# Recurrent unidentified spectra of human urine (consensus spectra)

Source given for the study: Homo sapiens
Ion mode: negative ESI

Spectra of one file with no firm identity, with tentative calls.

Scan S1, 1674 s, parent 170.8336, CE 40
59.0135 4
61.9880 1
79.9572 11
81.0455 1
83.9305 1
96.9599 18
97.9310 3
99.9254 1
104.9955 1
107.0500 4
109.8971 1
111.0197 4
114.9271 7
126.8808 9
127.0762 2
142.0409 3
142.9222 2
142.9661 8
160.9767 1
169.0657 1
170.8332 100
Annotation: Reads as inorganic or metal-containing ion. Confidence 0.80.

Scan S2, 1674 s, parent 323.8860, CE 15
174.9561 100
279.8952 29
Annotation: Reads as inorganic or metal-containing ion. Confidence 0.80.

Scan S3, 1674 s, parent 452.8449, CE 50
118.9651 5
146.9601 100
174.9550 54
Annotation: Reads as inorganic or metal-containing ion. Confidence 0.80.

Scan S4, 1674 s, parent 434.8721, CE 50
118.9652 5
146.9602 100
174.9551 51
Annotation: Reads as inorganic or metal-containing ion. Confidence 0.80.

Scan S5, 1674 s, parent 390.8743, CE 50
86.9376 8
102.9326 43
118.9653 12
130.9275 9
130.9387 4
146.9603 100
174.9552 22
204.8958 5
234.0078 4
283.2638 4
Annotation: Reads as inorganic or metal-containing ion. Confidence 0.80.

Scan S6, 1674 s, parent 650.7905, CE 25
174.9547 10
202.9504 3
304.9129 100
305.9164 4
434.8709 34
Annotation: Reads as inorganic or metal-containing ion. Confidence 0.80.

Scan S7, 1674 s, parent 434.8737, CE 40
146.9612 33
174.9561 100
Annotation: Reads as inorganic or metal-containing ion. Confidence 0.80.

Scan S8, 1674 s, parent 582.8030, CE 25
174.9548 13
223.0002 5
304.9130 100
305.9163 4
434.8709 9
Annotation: Reads as inorganic or metal-containing ion. Confidence 0.80.

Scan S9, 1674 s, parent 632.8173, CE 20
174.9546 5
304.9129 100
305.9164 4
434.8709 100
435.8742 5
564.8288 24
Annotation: Reads as inorganic or metal-containing ion. Confidence 0.80.

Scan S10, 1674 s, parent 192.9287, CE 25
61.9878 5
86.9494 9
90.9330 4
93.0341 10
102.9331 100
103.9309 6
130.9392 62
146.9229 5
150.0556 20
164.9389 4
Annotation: Reads as inorganic or metal-containing ion. Confidence 0.80.

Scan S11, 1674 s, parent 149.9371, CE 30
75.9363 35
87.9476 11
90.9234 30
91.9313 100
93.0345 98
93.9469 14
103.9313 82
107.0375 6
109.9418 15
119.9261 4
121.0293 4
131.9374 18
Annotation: Reads as inorganic or metal-containing ion. Confidence 0.80.

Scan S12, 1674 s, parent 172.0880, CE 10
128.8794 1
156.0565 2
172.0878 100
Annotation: Likely formula C10H11N3 ([M-H]-, ion C10H10N3-). Confidence 0.83.
Peak assignments: 172.0878 = precursor; 156.0565 = C9H6N3- (CH4 lost)

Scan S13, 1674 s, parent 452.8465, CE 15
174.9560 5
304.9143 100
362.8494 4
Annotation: Reads as inorganic or metal-containing ion. Confidence 0.80.

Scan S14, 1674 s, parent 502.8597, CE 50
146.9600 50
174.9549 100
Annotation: Reads as inorganic or metal-containing ion. Confidence 0.80.

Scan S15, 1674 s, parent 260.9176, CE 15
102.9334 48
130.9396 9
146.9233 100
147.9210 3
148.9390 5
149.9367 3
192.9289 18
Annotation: Reads as inorganic or metal-containing ion. Confidence 0.80.

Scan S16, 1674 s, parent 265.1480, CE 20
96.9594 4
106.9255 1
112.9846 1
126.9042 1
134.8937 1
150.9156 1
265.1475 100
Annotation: Likely formula C12H26O4S ([M-H]-, ion C12H25O4S-). Confidence 0.82.
Peak assignments: 265.1475 = precursor; 96.9594 = HO4S-
Candidates for C12H26O4S [M-H]-, with the chance of each: Dodecyl sulfate, CCCCCCCCCCCCOS(=O)(=O)O, p=29%; dodecan-5-yl hydrogen sulfate, CCCCCCCC(CCCC)OS(=O)(=O)O, p=3%; dodecan-4-yl hydrogen sulfate, CCCCCCCCC(CCC)OS(=O)(=O)O, p=3%; none of these, p=65%

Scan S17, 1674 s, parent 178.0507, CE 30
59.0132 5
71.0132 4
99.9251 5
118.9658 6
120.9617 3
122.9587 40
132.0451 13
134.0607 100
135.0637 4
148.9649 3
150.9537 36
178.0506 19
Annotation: Losses from the precursor: CO2 to 134.0607, CH2O2 to 132.0451. Small ions: 59.0132 C2H3O2-. Formula: undetermined. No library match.

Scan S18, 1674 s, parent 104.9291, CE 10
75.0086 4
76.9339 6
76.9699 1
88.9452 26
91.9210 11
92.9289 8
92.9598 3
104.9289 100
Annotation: Reads as inorganic or metal-containing ion. Confidence 0.80.

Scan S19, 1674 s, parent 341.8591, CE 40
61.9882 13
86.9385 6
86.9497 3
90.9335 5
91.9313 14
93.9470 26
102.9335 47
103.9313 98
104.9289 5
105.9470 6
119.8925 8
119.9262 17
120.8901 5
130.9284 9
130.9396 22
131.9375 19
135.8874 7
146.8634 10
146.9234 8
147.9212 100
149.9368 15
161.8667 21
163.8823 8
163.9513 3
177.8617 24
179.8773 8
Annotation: Reads as inorganic or metal-containing ion. Confidence 0.80.
